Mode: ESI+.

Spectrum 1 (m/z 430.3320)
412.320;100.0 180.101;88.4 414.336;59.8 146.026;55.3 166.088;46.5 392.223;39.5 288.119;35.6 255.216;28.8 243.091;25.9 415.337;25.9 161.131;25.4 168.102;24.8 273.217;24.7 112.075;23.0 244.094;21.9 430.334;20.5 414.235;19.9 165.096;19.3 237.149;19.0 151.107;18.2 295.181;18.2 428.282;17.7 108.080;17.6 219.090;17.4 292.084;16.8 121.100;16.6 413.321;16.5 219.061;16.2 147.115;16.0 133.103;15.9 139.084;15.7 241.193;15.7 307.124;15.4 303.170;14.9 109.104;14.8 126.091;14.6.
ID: The ion is C27H44NO3+. Some main peaks are unassigned, so the spectrum may be mixed. It comes off at 372 s.

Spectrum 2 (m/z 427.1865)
391.164;100.0[C23H23N2O4+ loss of 2 H2O] 409.176;57.8[C23H25N2O5+ loss of H2O] 410.179;21.3 392.168;19.2 412.323;10.9 207.088;8.1 427.190;7.9[precursor] 333.086;7.0 136.111;6.9[C9H14N+] 389.081;6.9 363.168;6.2[C22H23N2O3+ loss of CH2O2 + H2O] 305.140;6.1 408.324;5.8 273.221;5.6 161.133;5.5[C12H17+] 238.070;5.4[C11H12NO5+] 135.029;5.3[C4H7O5+] 413.296;5.0 347.171;5.0 206.082;4.7[C11H12NO3+] 255.208;4.7 411.183;4.7 410.331;4.6 121.101;4.5[C9H13+] 371.065;4.4 173.157;4.3 192.113;4.3 186.056;4.0[C11H8NO2+] 392.234;4.0 366.099;4.0 393.175;4.0 151.039;3.9 276.102;3.9 180.103;3.8 379.184;3.8 173.136;3.7.
ID: Ion C23H27N2O6+, likely [M+H]+ of C23H26N2O6; structure open. Estimated probability 0.88. It comes off at 377 s.

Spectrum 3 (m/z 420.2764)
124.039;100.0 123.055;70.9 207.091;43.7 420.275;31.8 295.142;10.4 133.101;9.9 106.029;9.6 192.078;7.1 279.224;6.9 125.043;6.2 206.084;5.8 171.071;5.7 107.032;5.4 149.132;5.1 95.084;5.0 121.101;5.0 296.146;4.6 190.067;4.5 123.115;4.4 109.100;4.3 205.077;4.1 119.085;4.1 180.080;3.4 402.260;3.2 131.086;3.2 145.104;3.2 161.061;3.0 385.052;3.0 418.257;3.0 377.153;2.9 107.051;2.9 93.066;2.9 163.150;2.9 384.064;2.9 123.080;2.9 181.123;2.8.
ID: Best ion formula, uncertain: C24H38NO5+. A better scan would help confirm this. It comes off at 379 s.

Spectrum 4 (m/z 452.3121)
452.311;100.0[precursor] 406.305;80.9[C23H40N3O3+ loss of CH2O2] 407.310;29.8 180.101;27.1[C10H14NO2+] 408.326;19.0 110.070;11.3[C5H8N3+] 126.090;11.1 388.303;10.0 171.115;8.9 253.138;8.7 221.130;8.5 187.152;7.6 107.085;7.5[C8H11+] 147.078;7.3 391.304;7.3 155.069;7.3 282.133;7.3[C14H20NO5+] 231.179;7.1 257.150;7.1[C12H21N2O4+] 435.290;6.7 232.137;6.6 392.300;6.5 434.243;6.5 143.084;6.5 147.116;6.5[C11H15+] 268.108;6.4 395.274;6.2 159.118;6.1 196.126;6.1 389.287;6.0 121.068;5.9 175.113;5.9[C12H15O+] 392.139;5.9 166.090;5.9 260.145;5.9 450.324;5.8.
ID: Ion C24H42N3O5+, likely [M+H]+ of C24H41N3O5; structure open. A better scan would help confirm this. Estimated probability 0.73. It comes off at 381 s.
Chance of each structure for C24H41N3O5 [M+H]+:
O=C(O)CCCCCCCCCCCCCCCCC(=O)NC(Cc1cnc[nH]1)C(=O)O (in silico) (13%)
not listed (87%)

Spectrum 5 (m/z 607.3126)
166.085;100.0[C9H12NO2+] 180.103;40.5[C10H14NO2+] 315.050;40.1 168.102;26.1[C9H14NO2+] 273.159;23.5[C16H21N2O2+] 291.168;22.9[C16H23N2O3+] 301.158;22.3[C22H21O+] 148.076;22.1[C9H10NO+] 293.185;17.4[C16H25N2O3+] 316.055;12.2 275.175;10.4[C16H23N2O2+] 167.088;9.4 257.132;9.1[C20H17+] 482.228;9.0[C26H32N3O6+] 357.141;8.3[C14H21N4O7+] 126.090;7.6[C7H12NO+] 149.081;7.4 484.247;7.1 178.082;7.0[C5H12N3O4+] 133.062;6.8 162.104;6.8 303.172;6.8 155.063;6.6 210.078;6.5 276.128;6.5 233.169;6.4 169.102;6.3[C13H13+] 466.229;6.3 134.096;6.0[C9H12N+] 464.239;5.8 147.042;5.8 562.246;5.7 271.101;5.7 365.141;5.6 410.072;5.6 438.143;5.6.
ID: Best ion formula, uncertain: C33H43N4O7+. Estimated probability 0.83. It comes off at 383 s.

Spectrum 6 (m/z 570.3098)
430.334;100.0 490.350;90.0[C29H48NO5+ loss of SO3] 180.100;79.9 510.292;72.3 412.321;59.8 273.221;55.7[C19H29O+] 491.357;51.6 137.060;47.9[C8H9O2+] 431.338;29.6 568.282;28.9 155.069;28.2[C8H11O3+] 383.294;28.0[C26H39O2+] 472.347;26.0 274.224;25.1 156.047;24.7[C7H10NOS+] 552.292;24.4 161.132;24.1[C12H17+] 255.213;24.1[C16H31S+] 570.310;23.5[precursor] 95.082;22.7 243.135;22.0 258.168;20.8 126.093;20.6 399.129;20.4 147.117;19.6[C11H15+] 192.096;19.6[C12H16S+•] 259.065;19.6 224.127;19.4[C12H18NO3+] 100.074;19.2[C5H10NO+] 243.079;19.1[C18H11O+] 428.135;19.1[C19H26NO8S+] 168.102;18.7[C9H14NO2+] 421.146;18.7 480.202;18.6 550.278;18.4 135.079;18.2[C9H11O+].
ID: Best ion formula, uncertain: C29H48NO8S+. Estimated probability 0.67. It comes off at 385 s.

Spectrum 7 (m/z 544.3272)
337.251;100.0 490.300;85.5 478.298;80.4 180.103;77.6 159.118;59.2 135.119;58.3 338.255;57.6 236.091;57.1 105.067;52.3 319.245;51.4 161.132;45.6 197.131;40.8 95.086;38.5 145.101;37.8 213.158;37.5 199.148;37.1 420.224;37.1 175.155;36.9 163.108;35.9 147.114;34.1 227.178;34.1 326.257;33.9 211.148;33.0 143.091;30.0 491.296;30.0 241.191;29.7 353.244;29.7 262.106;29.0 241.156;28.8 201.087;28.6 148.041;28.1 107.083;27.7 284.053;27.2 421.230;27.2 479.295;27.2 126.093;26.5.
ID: Best ion formula, uncertain: C31H46NO7+. It comes off at 386 s.

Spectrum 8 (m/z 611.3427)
168.101;100.0[C9H14NO2+] 293.186;76.6[C16H25N2O3+] 275.173;44.9[C16H23N2O2+] 150.091;34.0[C9H12NO+] 180.101;19.8[C10H14NO2+] 166.085;17.8[C9H12NO2+] 294.188;16.2 276.180;13.7[C13H26NO5+] 169.105;10.0 108.080;7.6[C7H10N+] 148.075;7.3[C9H10NO+] 233.164;6.3[C14H21N2O+] 126.093;6.1 151.095;6.0 611.346;4.8[precursor] 273.160;3.8 319.161;3.6 121.083;3.4 274.164;3.4 484.238;3.3 292.171;3.2 240.072;3.1 294.241;3.1 609.300;3.1 139.955;2.9 167.088;2.9 277.154;2.9 295.195;2.8 291.169;2.6 317.111;2.6 292.058;2.5 302.160;2.5 149.080;2.5 320.059;2.5 301.153;2.5 518.185;2.5.
ID: Ion C33H47N4O7+, likely [M+H]+ of C33H46N4O7; structure open. Estimated probability 0.83. It comes off at 388 s.

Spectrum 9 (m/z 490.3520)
430.330;100.0[C27H44NO3+ loss of C2H4O2] 273.219;96.4[C19H29O+] 161.130;86.0 428.317;80.3[C27H42NO3+ loss of C2H6O2] 410.303;64.7[C27H40NO2+ loss of C2H8O3] 271.204;63.6[C19H27O+] 255.211;56.0[C19H27+] 381.276;48.2[C26H37O2+] 488.332;47.1 135.080;45.9[C9H11O+] 472.342;44.2[C29H46NO4+ loss of H2O] 412.318;37.8[C27H42NO2+ loss of C2H6O3] 159.118;37.3 413.318;37.3 429.316;36.0 274.226;32.5 177.053;31.2[C10H9O3+] 470.325;30.9 149.094;30.5 121.063;30.2 122.093;24.3 193.087;22.5[C11H13O3+] 415.285;22.0[C26H39O4+ loss of C3H9NO] 444.327;20.8 401.311;20.7 180.103;20.4[C10H14NO2+] 215.178;20.3[C16H23+] 147.080;19.9[C10H11O+] 443.314;19.7[C28H43O4+ loss of CH5NO] 135.116;18.9[C10H15+] 158.083;18.4 431.333;18.4 139.111;18.2[C9H15O+] 166.089;18.1 327.182;18.1 253.195;18.0[C19H25+].
ID: Ion C29H48NO5+, likely [M+H]+ of C29H47NO5; structure open. Class: Steroids and steroid derivatives. Estimated probability 0.83. It comes off at 388 s.
Chance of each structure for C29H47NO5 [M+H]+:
CC(=O)OC1CC(CO)CNC12OC1CC3C4CCC5CC(O)CCC5(C)C4CCC3(C)C1C2C (in silico) (10%)
CC(=O)OC1CCC2(C)C(CCC3C2CCC2(C)C3CC3OC4(NCC(CO)CC4O)C(C)C32)C1 (in silico) (3%)
not listed (87%)

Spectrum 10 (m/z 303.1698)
243.149;100.0[C15H19N2O+ loss of C2H4O2] 215.118;29.7[C13H15N2O+ loss of C4H8O2] 303.170;28.9[precursor] 244.152;17.7 228.124;17.6[C14H16N2O+•] 148.075;16.1[C9H10NO+] 180.101;15.6[C10H14NO2+] 166.086;12.8[C9H12NO2+] 230.141;12.7[C14H18N2O+•] 229.131;12.2 215.153;11.7[C14H19N2+ loss of C3H4O3] 226.122;10.7[C15H16NO+ loss of C2H7NO2] 198.126;10.3[C14H16N+] 213.103;9.8[C13H13N2O+ loss of C4H10O2] 124.076;9.2[C7H10NO+] 200.135;9.1 201.103;8.9[C12H13N2O+] 267.150;8.9[C17H19N2O+ loss of 2 H2O] 214.108;8.6 108.082;8.4[C7H10N+] 231.143;7.2 120.083;7.0 227.120;6.2 216.127;6.2 200.093;6.1 242.146;6.0 274.128;6.0 270.130;5.5 232.114;5.4 138.091;5.2[C8H12NO+] 186.076;5.2 170.099;5.1 260.123;5.1 245.161;4.8 126.090;4.6[C7H12NO+] 202.114;4.6.
ID: [M+H]+ of C17H22N2O3; a weak lead is CCC1=C(C)C(=O)NC1=Cc1[nH]c(C)c(CCC(=O)O)c1C or something close to it. Class: Tetrapyrroles and derivatives. Estimated probability 0.51. It comes off at 389 s.
Chance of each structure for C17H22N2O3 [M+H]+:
CCC1=C(C)C(=O)NC1=Cc1[nH]c(C)c(CCC(=O)O)c1C (10%)
CCC1=C(CC)C(=Cc2[nH]cc(CCC(=O)O)c2C)NC1=O (4%)
CCC1=C(C)C(=O)NC1=Cc1cc(C)c(CCCC(=O)O)[nH]1 (3%)
not listed (83%)

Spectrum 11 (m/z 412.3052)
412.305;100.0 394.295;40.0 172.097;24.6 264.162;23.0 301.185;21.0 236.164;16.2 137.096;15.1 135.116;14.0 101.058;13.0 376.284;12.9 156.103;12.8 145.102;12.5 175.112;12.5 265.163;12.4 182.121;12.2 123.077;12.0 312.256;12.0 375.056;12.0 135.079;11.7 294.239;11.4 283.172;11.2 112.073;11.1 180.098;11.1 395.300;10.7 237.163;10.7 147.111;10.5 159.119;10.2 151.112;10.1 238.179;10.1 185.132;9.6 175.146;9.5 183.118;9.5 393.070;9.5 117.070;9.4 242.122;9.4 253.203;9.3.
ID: Best ion formula, uncertain: C23H42NO5+. It comes off at 391 s.

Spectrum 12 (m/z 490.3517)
430.331;100.0[C27H44NO3+ loss of C2H4O2] 490.353;64.3[precursor] 273.221;57.4[C19H29O+] 428.314;48.9[C27H42NO3+ loss of C2H6O2] 255.210;41.2[C19H27+] 383.295;36.4[C26H39O2+] 412.322;36.0[C27H42NO2+ loss of C2H6O3] 271.205;30.7[C19H27O+] 431.336;30.6 161.132;25.3[C12H17+] 413.319;16.6 472.341;16.5[C29H46NO4+ loss of H2O] 165.091;16.1[C10H13O2+] 384.294;16.1 488.336;15.3 256.212;14.4 147.116;13.0[C11H15+] 410.305;12.8[C27H40NO2+ loss of C2H8O3] 272.211;12.3 429.316;12.2 162.135;12.1 381.280;11.7[C26H37O2+] 135.115;10.7[C10H15+] 179.102;10.0 119.087;9.7 178.122;9.7[C11H16NO+] 187.144;9.7 161.098;9.7 471.335;9.6 121.063;9.4 432.337;8.9 253.197;8.1 274.223;7.9 147.082;7.4 177.126;7.4[C12H17O+] 395.301;7.0.
ID: Ion C29H48NO5+, likely [M+H]+ of C29H47NO5; structure open. Estimated probability 0.86. It comes off at 394 s.
Chance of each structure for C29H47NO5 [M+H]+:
CC(=O)OC1CC(CO)CNC12OC1CC3C4CCC5CC(O)CCC5(C)C4CCC3(C)C1C2C (in silico) (10%)
CC(=O)OC1CCC2(C)C(CCC3C2CCC2(C)C3CC3OC4(NCC(CO)CC4O)C(C)C32)C1 (in silico) (3%)
not listed (87%)

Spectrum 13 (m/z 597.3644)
180.101;100.0 305.186;47.7[C17H25N2O3+] 470.264;29.2[C26H36N3O5+] 430.267;24.0[C24H36N3O4+] 595.352;20.3 166.086;13.3[C9H12NO2+] 471.272;12.7[C28H39O6+] 345.179;12.4[C19H25N2O4+] 181.105;11.1 168.102;9.7[C9H14NO2+] 245.166;9.4[C15H21N2O+] 306.188;9.2 346.186;6.9 431.272;6.5 472.258;5.9 287.176;5.8[C17H23N2O2+] 182.108;5.4 412.257;5.4 303.170;5.4[C17H23N2O3+] 293.196;4.9 288.162;4.9 162.089;4.7 301.153;4.6[C17H21N2O3+] 136.114;4.4 275.172;4.2[C11H23N4O4+] 138.087;4.1[C3H12N3O3+] 202.087;4.0[C12H12NO2+] 126.091;3.8 245.080;3.7 166.056;3.6 347.183;3.6 442.128;3.5 120.077;3.4 365.171;3.4 432.286;3.4 514.178;3.4.
ID: Likely Stercobilinogen, CCC1C(=O)NC(Cc2[nH]c(Cc3[nH]c(CC4NC(=O)C(C)C4CC)c(C)c3CCC(=O)O)c(CCC(=O)O)c2C)C1C (C33H48N4O6, [M+H]+). Estimated probability 0.72. It comes off at 396 s.
Chance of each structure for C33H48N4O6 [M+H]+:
Stercobilinogen, CCC1C(=O)NC(Cc2[nH]c(Cc3[nH]c(CC4NC(=O)C(C)C4CC)c(C)c3CCC(=O)O)c(CCC(=O)O)c2C)C1C (72%)
not listed (28%)

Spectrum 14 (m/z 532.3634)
472.341;100.0[C29H46NO4+ loss of C2H4O2] 315.230;45.8[C21H31O2+] 532.361;42.4[precursor] 297.221;30.6[C21H29O+] 473.342;30.3 454.330;28.6[C29H44NO3+ loss of C2H6O3] 425.303;24.4[C28H41O3+] 180.101;21.9[C10H14NO2+] 161.132;18.9[C12H17+] 514.354;16.1[C31H48NO5+ loss of H2O] 316.232;12.8 455.333;12.0 239.092;11.5[C12H15O5+] 121.066;10.8[C8H9O+] 426.307;10.7 147.117;10.2[C11H15+] 149.095;9.3 165.089;8.8 161.095;8.3[C11H13O+] 100.076;8.1[C5H10NO+] 229.112;8.1 178.122;8.1[C11H16NO+] 145.100;7.9[C11H13+] 257.060;7.2 137.059;6.6[C8H9O2+] 158.118;6.6[C8H16NO2+] 271.215;6.5 515.354;6.5 193.085;6.3[C11H13O3+] 201.131;6.3 175.108;6.1 168.101;6.1[C9H14NO2+] 456.333;5.9 298.227;5.7 110.099;5.6 474.348;5.6.
ID: Best ion formula, uncertain: C31H50NO6+. Estimated probability 0.66. It comes off at 397 s.

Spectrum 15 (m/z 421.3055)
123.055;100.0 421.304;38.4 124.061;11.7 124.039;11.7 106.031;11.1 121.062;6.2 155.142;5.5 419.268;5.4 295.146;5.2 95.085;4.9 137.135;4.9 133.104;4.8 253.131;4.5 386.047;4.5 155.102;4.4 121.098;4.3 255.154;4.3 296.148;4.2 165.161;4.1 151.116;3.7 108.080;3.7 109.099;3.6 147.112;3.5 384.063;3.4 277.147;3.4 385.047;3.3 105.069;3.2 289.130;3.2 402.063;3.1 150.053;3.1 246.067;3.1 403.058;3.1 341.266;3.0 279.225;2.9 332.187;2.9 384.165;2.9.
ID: Tentative formulas, best first: C24H41N2O4+ (score 0.21, explains 46%). It comes off at 397 s.

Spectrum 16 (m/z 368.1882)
132.011;100.0[C4H6NO2S+] 322.183;87.5[C18H28NO2S+ loss of CH2O2] 308.166;68.9[C17H26NO2S+ loss of C2H4O2] 368.186;38.4[precursor] 204.177;34.1[C11H26NS+] 262.160;30.0 119.085;29.2[C9H11+] 105.070;26.1[C8H9+] 180.088;24.9 131.014;24.7 116.072;24.2[C5H10NO2+] 309.161;22.3 160.040;21.3[C9H6NO2+] 131.082;20.8 280.080;20.1 312.169;20.1 140.070;19.7[C7H10NO2+] 95.083;19.2 172.076;19.2[C11H10NO+] 109.101;18.9[C8H13+] 187.146;18.9 232.100;18.0[C10H18NO3S+] 158.026;17.8[C6H8NO2S+] 186.132;17.8[C10H20NS+] 154.071;17.7 177.054;17.3[C10H9O3+] 162.134;17.2 133.017;16.6 137.043;16.6 149.030;16.6[C8H7NS+•] 154.033;16.5[C7H8NOS+] 155.067;16.3 366.265;16.1 145.099;15.4 288.084;15.4 136.058;15.3.
ID: Ion C19H30NO4S+, likely [M+H]+ of C19H29NO4S; structure open. A better scan would help confirm this. Estimated probability 0.81. It comes off at 400 s.

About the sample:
Sample origin: Homo sapiens
Mass spectrometer: maXis
Study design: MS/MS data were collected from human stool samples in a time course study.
Material: stool
Method: maXis instrument, MS/MS
Data set: Human Stool Study from Human Stool
